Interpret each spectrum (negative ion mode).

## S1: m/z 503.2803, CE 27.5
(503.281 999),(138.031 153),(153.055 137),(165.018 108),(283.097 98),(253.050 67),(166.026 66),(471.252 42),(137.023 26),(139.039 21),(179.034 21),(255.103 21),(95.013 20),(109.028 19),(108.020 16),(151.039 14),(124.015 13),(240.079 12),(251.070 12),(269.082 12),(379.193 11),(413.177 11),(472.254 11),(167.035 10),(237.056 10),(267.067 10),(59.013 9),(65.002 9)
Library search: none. Formula: undetermined. Fragments with one fitting formula: 166.026 C6H4N3O3-, 138.031 C5H4N3O2-, 108.020 C4H2N3O-.

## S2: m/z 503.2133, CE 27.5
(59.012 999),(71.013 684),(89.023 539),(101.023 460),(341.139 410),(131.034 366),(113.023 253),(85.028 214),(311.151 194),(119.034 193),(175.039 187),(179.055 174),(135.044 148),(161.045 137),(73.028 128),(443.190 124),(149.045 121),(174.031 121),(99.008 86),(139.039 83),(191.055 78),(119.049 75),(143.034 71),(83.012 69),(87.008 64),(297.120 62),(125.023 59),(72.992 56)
Tentative composition C23H35O12-. This spectrum alone may not be enough to confirm it.

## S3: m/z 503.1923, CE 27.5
(341.139 999) = C20H21O5-,(326.116 203) = C19H18O5-•,(342.142 104),(121.028 101),(503.190 99) = precursor,(327.122 80),(137.023 78),(177.055 65),(135.044 61),(488.168 42),(219.066 39),(151.039 37),(59.013 31),(109.028 31),(204.079 31)
C26H31O10-; most likely C26H32O10 as [M-H]-. No structure assigned. (p = 0.83).

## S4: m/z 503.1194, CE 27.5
(175.039 999),(174.031 438) = C10H6O3-•,(327.072 290) = C14H15O9-,(145.029 273),(322.012 267),(59.012 235),(285.062 201) = C12H13O8-,(198.031 200),(183.029 194) = C8H7O5-,(161.024 178) = C9H5O3-,(266.022 165),(296.032 160),(71.013 134),(485.073 134),(135.044 121),(268.037 120) = C15H8O5-•,(217.050 103) = C12H9O4-,(307.082 95) = C15H15O7-,(225.038 88),(101.023 74),(195.066 72) = C10H11O4-,(179.035 66) = C9H7O4-,(297.039 66),(89.023 65),(139.039 65),(229.050 64) = C13H9O4-,(107.013 59),(85.028 55)
The ion is C24H23O12-. (p = 0.99).

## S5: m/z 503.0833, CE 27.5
(503.083 999) = precursor,(340.022 380),(323.020 309),(341.029 294),(59.012 154),(297.040 147) = C16H9O6-,(96.959 134),(295.024 130),(324.026 114),(311.020 97),(71.013 92),(279.030 85),(296.031 79),(89.023 72),(101.023 71),(485.072 66),(325.035 63),(312.027 55),(322.012 53),(267.030 52),(223.040 48),(269.046 48) = C15H9O5-,(311.150 46),(239.035 45),(251.035 44),(238.026 42),(284.033 42) = C15H8O6-•,(135.044 38)
C23H19O13-; most likely C23H20O13 as [M-H]-. No structure assigned. (p = 0.78).

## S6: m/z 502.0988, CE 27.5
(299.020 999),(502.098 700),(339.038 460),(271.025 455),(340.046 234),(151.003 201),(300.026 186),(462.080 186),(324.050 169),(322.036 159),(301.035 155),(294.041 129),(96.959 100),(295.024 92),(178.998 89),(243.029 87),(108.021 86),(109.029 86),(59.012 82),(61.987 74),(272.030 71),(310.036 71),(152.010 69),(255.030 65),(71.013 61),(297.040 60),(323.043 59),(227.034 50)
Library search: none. Formula: undetermined. Neutral losses: C6H10O5 to 340.046, C6H12O6 to 322.036, C8H13NO5 to 299.020. Fragments with one fitting formula: 108.021 C4H2N3O-.

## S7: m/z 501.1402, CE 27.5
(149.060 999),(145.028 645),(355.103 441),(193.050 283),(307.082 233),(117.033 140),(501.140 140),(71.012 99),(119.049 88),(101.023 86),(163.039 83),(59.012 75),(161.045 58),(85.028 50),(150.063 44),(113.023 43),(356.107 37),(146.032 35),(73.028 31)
The ion is C25H25O11-.

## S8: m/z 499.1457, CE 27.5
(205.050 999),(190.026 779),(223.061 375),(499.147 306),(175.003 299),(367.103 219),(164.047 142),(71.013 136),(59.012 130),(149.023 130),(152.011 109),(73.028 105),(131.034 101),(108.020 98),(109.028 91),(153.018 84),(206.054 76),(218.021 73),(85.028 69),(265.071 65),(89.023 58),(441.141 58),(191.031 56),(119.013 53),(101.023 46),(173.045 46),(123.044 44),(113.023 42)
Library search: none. Formula: undetermined. Neutral losses: C5H8O4 to 367.103. Fragments with one fitting formula: 108.020 C4H2N3O-.

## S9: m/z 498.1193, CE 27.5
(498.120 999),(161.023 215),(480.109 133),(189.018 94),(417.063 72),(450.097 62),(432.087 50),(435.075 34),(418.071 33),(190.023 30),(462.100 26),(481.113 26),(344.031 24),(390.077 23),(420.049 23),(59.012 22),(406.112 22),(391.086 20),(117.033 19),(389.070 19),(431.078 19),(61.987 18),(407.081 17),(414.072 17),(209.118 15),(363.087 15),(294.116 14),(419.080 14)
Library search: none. Formula: undetermined. Neutral losses: H2O to 480.109, 2 H2O to 462.100.

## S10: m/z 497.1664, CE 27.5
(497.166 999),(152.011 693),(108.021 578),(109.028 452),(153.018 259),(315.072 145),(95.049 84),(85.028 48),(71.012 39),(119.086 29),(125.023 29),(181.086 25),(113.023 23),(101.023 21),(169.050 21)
Likely metal adduct ion. (p = 0.59).

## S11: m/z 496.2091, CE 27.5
(496.209 999) = precursor,(464.182 214) = C25H26N3O6-,(420.193 210) = C24H26N3O4-,(296.116 199) = C17H16N2O3-•,(281.093 166) = C16H13N2O3-,(61.987 150),(267.077 101) = C15H11N2O3-,(204.066 80),(328.107 78) = C17H16N2O5-•,(144.044 71),(59.012 64),(239.083 62) = C14H11N2O2-,(252.127 57) = C16H16N2O-•,(253.061 55) = C14H9N2O3-,(253.098 53) = C15H13N2O2-,(237.103 52) = C15H13N2O-,(212.058 51),(268.084 51),(295.109 51) = C17H15N2O3-,(313.119 48) = C17H17N2O4-,(125.023 47) = C4H3N3O2-•,(251.119 46) = C16H15N2O-,(452.219 46) = C25H30N3O5-,(269.129 45) = C16H17N2O2-,(169.013 44) = C5H3N3O4-•,(172.040 41) = C10H6NO2-,(161.024 39) = C9H5O3-,(71.013 35)
Tentative composition C26H30N3O7-. (p = 0.56).

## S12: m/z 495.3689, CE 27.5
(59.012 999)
Tentative composition C29H51O6-.

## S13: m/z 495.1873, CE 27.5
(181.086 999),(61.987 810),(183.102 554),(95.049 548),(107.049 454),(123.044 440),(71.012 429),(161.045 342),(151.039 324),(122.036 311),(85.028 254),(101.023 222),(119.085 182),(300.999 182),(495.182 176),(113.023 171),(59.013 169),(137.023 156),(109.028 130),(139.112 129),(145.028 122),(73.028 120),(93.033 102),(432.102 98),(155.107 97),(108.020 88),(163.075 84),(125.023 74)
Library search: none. Formula: undetermined. Fragments with one fitting formula: 122.036 C5H4N3O-, 108.020 C4H2N3O-.

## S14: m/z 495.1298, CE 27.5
(341.066 999) = C18H13O7-,(189.019 502),(495.130 365) = precursor,(217.014 358),(177.019 283) = C9H5O4-,(123.044 175),(109.028 170),(190.026 147),(231.030 125) = C12H7O5-,(219.030 111) = C11H7O5-,(191.034 106),(355.083 103) = C19H15O7-,(138.031 99),(342.071 93),(216.006 88),(123.008 73),(203.034 67) = C11H7O4-,(289.072 66) = C15H13O6-,(151.039 64) = C8H7O3-,(153.055 58) = C8H9O3-,(281.046 52) = C16H9O5-,(218.021 47),(371.079 47) = C19H15O8-,(205.050 42) = C11H9O4-,(147.044 40),(167.034 37),(161.024 35),(133.029 34)
[M-H]- of C26H24O10; a weak lead is COc1cc(C2CC(=O)Oc3cc(O)c4c(c32)OC(c2ccc(O)c(O)c2)C(O)C4)cc(OC)c1O or something close to it. Likely class: Flavonoids. (p = 0.51).
Ranked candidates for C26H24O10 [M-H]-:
- COc1cc(C2CC(=O)Oc3cc(O)c4c(c32)OC(c2ccc(O)c(O)c2)C(O)C4)cc(OC)c1O 0.35
- none of these 0.65

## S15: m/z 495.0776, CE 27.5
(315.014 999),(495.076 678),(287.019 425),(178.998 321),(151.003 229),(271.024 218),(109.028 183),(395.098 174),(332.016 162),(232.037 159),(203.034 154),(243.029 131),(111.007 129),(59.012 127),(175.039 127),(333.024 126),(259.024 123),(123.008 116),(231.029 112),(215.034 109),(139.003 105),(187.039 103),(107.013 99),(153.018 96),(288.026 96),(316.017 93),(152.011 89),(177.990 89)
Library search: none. Formula: undetermined. Neutral losses: C6H10O5 to 333.024, C6H12O6 to 315.014.

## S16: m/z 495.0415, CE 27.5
(423.057 999) = C18H15O12-,(191.034 471) = C10H7O4-,(261.004 459),(189.019 315),(163.039 253),(169.013 206),(161.024 194),(235.024 181),(217.014 176),(363.035 131),(125.023 129),(424.059 128),(379.068 102) = C17H15O10-,(119.049 100),(153.021 100),(303.014 97),(71.013 92),(173.024 92),(135.044 90),(451.051 80),(133.028 79),(145.029 75),(343.066 73),(190.026 64),(191.055 64),(109.028 62),(288.999 59),(121.028 53)
C20H15O15-; most likely C20H16O15 as [M-H]-. No structure assigned. (p = 0.78).

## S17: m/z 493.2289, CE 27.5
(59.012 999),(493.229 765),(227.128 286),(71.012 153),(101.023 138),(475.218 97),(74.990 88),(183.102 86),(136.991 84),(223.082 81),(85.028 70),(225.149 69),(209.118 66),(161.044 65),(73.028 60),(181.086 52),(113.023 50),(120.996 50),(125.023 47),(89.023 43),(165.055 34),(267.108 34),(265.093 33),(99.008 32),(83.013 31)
Tentative composition C22H37O12-. This spectrum alone may not be enough to confirm it.

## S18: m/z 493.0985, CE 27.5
(493.098 999) = precursor,(330.038 701) = C16H10O8-•,(315.014 586),(331.045 513),(313.035 403) = C16H9O7-,(161.023 395),(287.019 355),(271.025 314),(375.276 215),(285.041 197) = C15H9O6-,(119.049 166) = C8H7O-,(165.018 158),(133.029 145) = C8H5O2-,(59.012 129),(163.039 126),(316.019 113),(215.034 106),(153.018 97),(243.029 87),(193.013 78),(71.012 76),(270.017 75),(242.022 74),(178.998 66),(145.028 62),(226.026 61),(317.057 58),(269.046 57) = C15H9O5-
C22H21O13-; most likely C22H22O13 as [M-H]-. No structure assigned. Likely class: Flavonoids. (p = 0.98).
Ranked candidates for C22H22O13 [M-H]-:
- Laricitrin 3-O-glucoside, COc1cc(-c2oc3cc(O)cc(O)c3c(=O)c2OC2OC(CO)C(O)C(O)C2O)cc(O)c1O 0.07
- COc1c(O)cc2oc(-c3ccc(O)c(O)c3)c(OC3OC(CO)C(O)C(O)C3O)c(=O)c2c1O 0.03
- none of these 0.90

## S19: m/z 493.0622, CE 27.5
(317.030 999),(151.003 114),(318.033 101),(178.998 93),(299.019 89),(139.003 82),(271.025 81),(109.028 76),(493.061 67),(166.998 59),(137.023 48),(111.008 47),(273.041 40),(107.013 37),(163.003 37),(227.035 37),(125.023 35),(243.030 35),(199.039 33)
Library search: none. Formula: undetermined. Neutral losses: C6H8O6 to 317.030.

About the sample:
Source given for the study: Carya illinoinensis
Instrument: Q Exactive
Project: Reference metabolome of Carya illinoinensis, several tissues, redundant spectra removed
